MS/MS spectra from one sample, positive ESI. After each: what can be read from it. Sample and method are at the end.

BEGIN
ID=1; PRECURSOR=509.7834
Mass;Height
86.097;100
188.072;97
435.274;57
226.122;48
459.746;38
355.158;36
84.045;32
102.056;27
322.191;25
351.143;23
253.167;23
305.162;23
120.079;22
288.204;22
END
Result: Fragments with one fitting formula: 102.056 C4H8NO2+, 86.097 C5H12N+, 84.045 C4H6NO+. No confident formula. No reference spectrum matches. Retention time: 2.7 min.

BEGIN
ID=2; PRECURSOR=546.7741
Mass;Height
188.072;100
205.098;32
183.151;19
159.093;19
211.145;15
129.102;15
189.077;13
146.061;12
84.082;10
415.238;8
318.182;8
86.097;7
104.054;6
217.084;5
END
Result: Fragments with one fitting formula: 159.093 C10H11N2+, 86.097 C5H12N+, 84.082 C5H10N+. No confident formula. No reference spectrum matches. Retention time: 2.7 min.

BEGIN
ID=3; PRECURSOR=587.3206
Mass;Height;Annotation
302.170;100;C8H24N5O7+
185.093;40;C8H13N2O3+
258.163;25;C17H22O2+•
205.118;24;
157.097;19;
303.174;16;
136.077;11;C8H10NO+
263.135;10;
259.169;9;
120.081;9;C8H10N+
129.103;9;C6H13N2O+
187.089;9;
344.187;8;C20H26NO4+
186.097;8;
END
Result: Ion C29H43N6O7+, likely [M+H]+ of C29H42N6O7; structure open. This scan alone may not settle the call. (p = 0.70). Retention time: 2.7 min.

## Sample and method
Source given for the study: multiple bacteria species
Acquired on: maXis
Sample: strain: Collinsella sp. 4_8_47FAA; material: bacterial culture; extract: methanol; time: 72 h anaerobic incubation; medium: fecal culture medium with bile salts; method: polar C18 reverse phase, positive ESI, maXis Q-ToF
Data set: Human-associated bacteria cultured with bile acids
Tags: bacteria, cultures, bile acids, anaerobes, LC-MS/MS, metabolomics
